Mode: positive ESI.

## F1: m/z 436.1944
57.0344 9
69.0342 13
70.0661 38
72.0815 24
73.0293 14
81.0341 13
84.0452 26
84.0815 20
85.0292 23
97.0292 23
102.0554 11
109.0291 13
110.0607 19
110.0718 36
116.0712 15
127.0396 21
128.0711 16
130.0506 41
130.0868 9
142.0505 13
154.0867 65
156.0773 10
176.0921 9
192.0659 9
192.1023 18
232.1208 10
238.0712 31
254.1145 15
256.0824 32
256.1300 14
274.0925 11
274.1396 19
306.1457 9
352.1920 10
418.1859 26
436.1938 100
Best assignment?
Neutral losses: H2O to 418.1859. Formula candidates: C20H31NNaO8+ (94% of fragment height). If right, neutral C20H31NO8, [M+Na]+. Assuming C20H31NNaO8+: main product ions: 418.1859 C20H29NNaO7+, 274.0925 C11H16NO7+, 256.0824 C11H14NO6+, 238.0712 C11H12NO5+, 192.1023 C11H14NO2+, 192.0659 C10H10NO3+, 176.0921 C7H14NO4+, 154.0867 C8H12NO2+, 142.0505 C6H8NO3+, 130.0868 C6H12NO2+, 130.0506 C5H8NO3+, 128.0711 C6H10NO2+, 127.0396 C6H7O3+, 116.0712 C5H10NO2+, 110.0607 C6H8NO+, 109.0291 C6H5O2+, 102.0554 C4H8NO2+, 97.0292 C5H5O2+, 85.0292 C4H5O2+, 84.0815 C5H10N+, 84.0452 C4H6NO+, 81.0341 C5H5O+, 73.0293 C3H5O2+, 72.0815 C4H10N+, 70.0661 C4H8N+, 69.0342 C4H5O+, 57.0344 C3H5O+. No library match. Retention time: 4.9 min.

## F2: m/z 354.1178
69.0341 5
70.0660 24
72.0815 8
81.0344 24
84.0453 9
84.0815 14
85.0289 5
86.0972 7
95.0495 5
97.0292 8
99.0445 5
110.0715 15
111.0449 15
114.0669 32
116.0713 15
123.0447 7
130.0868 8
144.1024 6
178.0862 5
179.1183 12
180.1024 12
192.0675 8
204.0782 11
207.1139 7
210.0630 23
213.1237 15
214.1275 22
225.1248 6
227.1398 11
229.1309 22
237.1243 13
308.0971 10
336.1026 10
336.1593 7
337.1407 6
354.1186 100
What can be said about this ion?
Neutral losses: C6H8O6 to 178.0862. By mass alone: 144.1024 C7H14NO2+, 130.0868 C6H12NO2+, 123.0447 C7H7O2+, 116.0713 C5H10NO2+, 114.0669 C4H8N3O+, 111.0449 C6H7O2+, 110.0715 C5H8N3+, 99.0445 C5H7O2+, 97.0292 C5H5O2+, 95.0495 C6H7O+, 86.0972 C5H12N+, 85.0289 C4H5O2+, 84.0815 C5H10N+, 84.0453 C4H6NO+, 81.0344 C5H5O+, 72.0815 C4H10N+, 70.0660 C4H8N+, 69.0341 C4H5O+. Often a marker: 110.0715 (histidine immonium), 86.0972 (leucine or isoleucine immonium), 84.0815 (lysine or pipecolate immonium); isomers are possible. Formula: undetermined. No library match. Retention time: 4.9 min.

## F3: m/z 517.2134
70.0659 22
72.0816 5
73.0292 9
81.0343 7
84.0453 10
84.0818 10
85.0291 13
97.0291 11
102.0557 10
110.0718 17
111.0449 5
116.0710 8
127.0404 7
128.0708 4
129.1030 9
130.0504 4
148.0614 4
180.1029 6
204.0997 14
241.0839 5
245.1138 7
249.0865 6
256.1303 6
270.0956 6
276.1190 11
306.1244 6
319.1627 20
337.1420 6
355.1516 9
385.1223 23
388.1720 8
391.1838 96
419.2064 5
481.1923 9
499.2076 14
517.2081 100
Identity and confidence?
By mass alone: 129.1030 C6H13N2O+, 116.0710 C5H10NO2+, 111.0449 C6H7O2+, 110.0718 C5H8N3+, 102.0557 C4H8NO2+, 97.0291 C5H5O2+, 85.0291 C4H5O2+, 84.0818 C5H10N+, 84.0453 C4H6NO+, 81.0343 C5H5O+, 73.0292 C3H5O2+, 72.0816 C4H10N+, 70.0659 C4H8N+. Often a marker: 110.0718 (histidine immonium), 70.0659 (proline immonium); isomers are possible. Formula: undetermined. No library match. Retention time: 4.9 min.

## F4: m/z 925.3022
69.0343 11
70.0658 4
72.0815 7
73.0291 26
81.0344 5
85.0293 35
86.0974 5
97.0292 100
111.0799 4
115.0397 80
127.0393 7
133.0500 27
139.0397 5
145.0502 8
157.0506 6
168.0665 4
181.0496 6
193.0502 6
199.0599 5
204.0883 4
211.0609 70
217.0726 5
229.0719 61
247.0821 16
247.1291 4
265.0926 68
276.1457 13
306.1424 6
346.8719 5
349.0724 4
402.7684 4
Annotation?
Tentative composition C35H57O28+. Retention time: 4.9 min.
Peak formulas, by exact mass: 69.0343 C4H5O+; 73.0291 C3H5O2+; 81.0344 C5H5O+; 85.0293 C4H5O2+; 97.0292 C5H5O2+; 115.0397 C5H7O3+; 127.0393 C6H7O3+; 133.0500 C5H9O4+; 139.0397 C7H7O3+; 145.0502 C6H9O4+; 157.0506 C7H9O4+; 181.0496 C9H9O4+; 193.0502 C10H9O4+; 211.0609 C10H11O5+; 217.0726 C9H13O6+; 229.0719 C10H13O6+; 247.0821 C10H15O7+; 265.0926 C10H17O8+; 349.0724 C20H13O6+

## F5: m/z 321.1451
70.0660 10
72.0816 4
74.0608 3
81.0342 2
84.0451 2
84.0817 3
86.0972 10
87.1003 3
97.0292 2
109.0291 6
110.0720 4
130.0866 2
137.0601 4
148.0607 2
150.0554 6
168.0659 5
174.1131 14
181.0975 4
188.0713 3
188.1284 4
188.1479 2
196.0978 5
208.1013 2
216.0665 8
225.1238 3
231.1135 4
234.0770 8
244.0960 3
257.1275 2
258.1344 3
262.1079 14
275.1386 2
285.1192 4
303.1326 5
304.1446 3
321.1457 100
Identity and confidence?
Tentative composition C16H21N2O5+. Retention time: 4.9 min.
Peak formulas, by exact mass: 70.0660 C4H8N+; 72.0816 C4H10N+; 74.0608 C3H8NO+; 81.0342 C5H5O+; 84.0451 C4H6NO+; 84.0817 C5H10N+; 86.0972 C5H12N+; 97.0292 C5H5O2+; 109.0291 C6H5O2+; 130.0866 C6H12NO2+ (C10H9NO3 lost); 137.0601 C8H9O2+ (C8H12N2O3 lost); 148.0607 C5H10NO4+ (C11H11NO lost); 150.0554 C8H8NO2+ (C8H13NO3 lost); 168.0659 C8H10NO3+ (C8H11NO2 lost); 174.1131 C8H16NO3+ (C8H5NO2 lost); 181.0975 C9H13N2O2+ (C7H8O3 lost); 188.0713 C11H10NO2+ (C5H11NO3 lost); 196.0978 C10H14NO3+ (C6H7NO2 lost); 208.1013 C14H12N2+•; 216.0665 C12H10NO3+ (C4H11NO2 lost); 225.1238 C11H17N2O3+ (C5H4O2 lost); 231.1135 C13H15N2O2+ (C3H6O3 lost); 234.0770 C12H12NO4+ (C4H9NO lost); 257.1275 C12H19NO5+•; 262.1079 C14H16NO4+ (C2H5NO lost); 321.1457 C16H21N2O5+ (precursor)

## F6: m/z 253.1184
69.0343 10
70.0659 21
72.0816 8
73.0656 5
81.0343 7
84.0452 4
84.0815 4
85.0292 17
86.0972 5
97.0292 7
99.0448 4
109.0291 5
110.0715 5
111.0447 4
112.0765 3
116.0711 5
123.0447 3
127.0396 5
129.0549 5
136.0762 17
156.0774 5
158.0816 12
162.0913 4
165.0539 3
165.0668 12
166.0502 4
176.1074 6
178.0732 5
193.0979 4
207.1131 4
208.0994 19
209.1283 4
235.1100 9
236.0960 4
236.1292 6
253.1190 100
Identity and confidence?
Neutral losses: H2O to 235.1100, CH2O2 to 207.1131, C2H4O2 to 193.0979. By mass alone: 158.0816 C7H12NO3+, 136.0762 C8H10NO+, 129.0549 C6H9O3+, 127.0396 C6H7O3+, 123.0447 C7H7O2+, 116.0711 C5H10NO2+, 112.0765 C6H10NO+, 111.0447 C6H7O2+, 110.0715 C5H8N3+, 109.0291 C6H5O2+, 99.0448 C5H7O2+, 97.0292 C5H5O2+, 86.0972 C5H12N+, 85.0292 C4H5O2+, 84.0815 C5H10N+, 84.0452 C4H6NO+, 81.0343 C5H5O+, 73.0656 C4H9O+, 72.0816 C4H10N+, 70.0659 C4H8N+, 69.0343 C4H5O+. Often a marker: 136.0762 (tyrosine immonium), 110.0715 (histidine immonium), 86.0972 (leucine or isoleucine immonium); isomers are possible. Formula: undetermined. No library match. Retention time: 4.9 min.

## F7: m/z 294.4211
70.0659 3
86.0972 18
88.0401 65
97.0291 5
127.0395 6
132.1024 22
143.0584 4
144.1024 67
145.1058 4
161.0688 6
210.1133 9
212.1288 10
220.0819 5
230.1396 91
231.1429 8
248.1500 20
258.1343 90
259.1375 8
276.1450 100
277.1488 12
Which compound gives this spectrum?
By mass alone: 88.0401 C3H6NO2+, 86.0972 C5H12N+. Often a marker: 86.0972 (leucine or isoleucine immonium); isomers are possible. Formula: undetermined. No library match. Retention time: 5.0 min.

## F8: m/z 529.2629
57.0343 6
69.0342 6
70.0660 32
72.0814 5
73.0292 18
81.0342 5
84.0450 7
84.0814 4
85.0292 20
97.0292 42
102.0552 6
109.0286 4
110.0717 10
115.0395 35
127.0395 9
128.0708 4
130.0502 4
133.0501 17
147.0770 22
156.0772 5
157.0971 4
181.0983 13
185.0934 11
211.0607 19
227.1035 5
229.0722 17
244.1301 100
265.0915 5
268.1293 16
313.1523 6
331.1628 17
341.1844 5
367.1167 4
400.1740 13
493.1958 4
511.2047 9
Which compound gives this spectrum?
Tentative composition C22H37N6O9+. This spectrum alone may not be enough to confirm it. Retention time: 5.0 min.
Peak formulas, by exact mass: 57.0343 C3H5O+; 69.0342 C4H5O+; 70.0660 C4H8N+; 72.0814 C4H10N+; 73.0292 C3H5O2+; 81.0342 C5H5O+; 84.0450 C4H6NO+; 84.0814 C5H10N+; 85.0292 C4H5O2+; 97.0292 C5H5O2+; 102.0552 C4H8NO2+; 109.0286 C6H5O2+; 110.0717 C5H8N3+; 115.0395 C5H7O3+; 127.0395 C6H7O3+; 128.0708 C6H10NO2+; 130.0502 C5H8NO3+; 133.0501 C5H9O4+; 147.0770 C5H11N2O3+; 156.0772 C6H10N3O2+; 157.0971 C7H13N2O2+; 181.0983 C9H13N2O2+; 185.0934 C8H13N2O3+; 211.0607 C10H11O5+; 227.1035 C10H15N2O4+; 244.1301 C10H18N3O4+; 268.1293 C10H16N6O3+•; 313.1523 C13H21N4O5+; 331.1628 C13H23N4O6+ (C9H14N2O3 lost); 341.1844 C15H25N4O5+ (C7H12N2O4 lost); 367.1167 C16H19N2O8+ (C6H18N4O lost); 400.1740 C17H26N3O8+ (C5H11N3O lost)

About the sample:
Source given for the study: cereal vinegar sediment (food)
Mass spectrometer: Q Exactive HF-X
Sample: method: positive mode, HSS T3, Q Exactive HF-X; material: cereal vinegar sediment; extract: 80% methanol
Data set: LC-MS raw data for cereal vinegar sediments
